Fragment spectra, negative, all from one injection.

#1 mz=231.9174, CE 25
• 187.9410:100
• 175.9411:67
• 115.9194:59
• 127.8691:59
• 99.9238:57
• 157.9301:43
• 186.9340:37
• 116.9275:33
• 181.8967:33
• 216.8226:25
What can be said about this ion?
Likely inorganic or metal-containing ion. The spectrum may be mixed. RT 1307 s.

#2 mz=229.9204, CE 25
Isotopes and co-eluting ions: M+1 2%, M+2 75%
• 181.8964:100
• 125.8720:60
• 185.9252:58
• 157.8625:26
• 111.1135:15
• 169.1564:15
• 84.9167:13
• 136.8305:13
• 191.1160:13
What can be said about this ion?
Likely inorganic or metal-containing ion. RT 1307 s.

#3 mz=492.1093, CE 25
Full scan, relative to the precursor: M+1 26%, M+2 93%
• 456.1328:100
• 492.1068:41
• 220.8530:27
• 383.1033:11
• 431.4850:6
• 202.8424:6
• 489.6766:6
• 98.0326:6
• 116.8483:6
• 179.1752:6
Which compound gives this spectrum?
Precursor loses HCl to 456.1328. Formula: undetermined. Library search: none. RT 1105 s.

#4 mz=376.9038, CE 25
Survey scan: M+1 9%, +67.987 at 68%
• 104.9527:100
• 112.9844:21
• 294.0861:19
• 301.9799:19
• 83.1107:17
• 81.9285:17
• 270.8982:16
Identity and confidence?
Likely inorganic or metal-containing ion. RT 983 s.

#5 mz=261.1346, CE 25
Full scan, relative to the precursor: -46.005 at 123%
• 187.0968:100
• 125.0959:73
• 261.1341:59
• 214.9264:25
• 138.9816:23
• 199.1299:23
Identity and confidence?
Best ion formula, uncertain: C12H21O6-. RT 941 s.

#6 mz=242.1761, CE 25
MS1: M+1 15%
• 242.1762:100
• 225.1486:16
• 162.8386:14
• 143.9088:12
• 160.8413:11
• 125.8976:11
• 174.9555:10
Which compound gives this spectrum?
Best ion formula, uncertain: C13H24NO3-. RT 1126 s.

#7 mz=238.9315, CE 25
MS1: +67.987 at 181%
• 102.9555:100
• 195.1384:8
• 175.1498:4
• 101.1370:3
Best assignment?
Likely inorganic or metal-containing ion. RT 1144 s.

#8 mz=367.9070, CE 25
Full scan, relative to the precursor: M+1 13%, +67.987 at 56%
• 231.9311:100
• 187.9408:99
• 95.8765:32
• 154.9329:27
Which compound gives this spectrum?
Likely inorganic or metal-containing ion. RT 1087 s.

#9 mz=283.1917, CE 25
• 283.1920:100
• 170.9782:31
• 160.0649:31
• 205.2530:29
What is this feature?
Best ion formula, uncertain: C16H27O4-. The spectrum may be mixed. RT 1340 s.

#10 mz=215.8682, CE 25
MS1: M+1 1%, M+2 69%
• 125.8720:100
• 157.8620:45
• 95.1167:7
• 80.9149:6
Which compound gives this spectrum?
Likely inorganic or metal-containing ion. RT 1307 s.

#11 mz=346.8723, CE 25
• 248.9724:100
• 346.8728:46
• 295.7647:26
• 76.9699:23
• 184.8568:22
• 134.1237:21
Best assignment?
Likely inorganic or metal-containing ion. RT 1343 s.

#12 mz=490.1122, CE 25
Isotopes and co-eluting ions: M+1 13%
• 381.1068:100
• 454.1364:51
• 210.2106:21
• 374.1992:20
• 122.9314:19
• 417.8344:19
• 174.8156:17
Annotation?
Precursor loses HCl to 454.1364. Ranked ion formulas (unconfirmed): C24H26Cl2N3O2S- 0.12. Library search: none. RT 1150 s.

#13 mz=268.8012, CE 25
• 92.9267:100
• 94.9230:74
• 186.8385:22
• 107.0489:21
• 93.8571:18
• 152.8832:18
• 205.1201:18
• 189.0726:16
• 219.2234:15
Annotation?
Likely inorganic or metal-containing ion. The spectrum may be mixed. RT 1198 s.

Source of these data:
Organism or sample type: Homo sapiens
Mass spectrometer: Thermo Q Exactive Orbitrap
Preparation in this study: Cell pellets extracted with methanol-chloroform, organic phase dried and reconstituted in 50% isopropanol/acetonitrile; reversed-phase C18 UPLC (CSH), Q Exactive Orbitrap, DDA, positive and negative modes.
Sample: material: renal cancer cells; genotype: STBD1 knockdown (shSTBD1); extract: methanol-chloroform lipid extraction; method: negative ion mode; strain: RCC4; medium: DMEM with 10% fetal bovine serum
Study: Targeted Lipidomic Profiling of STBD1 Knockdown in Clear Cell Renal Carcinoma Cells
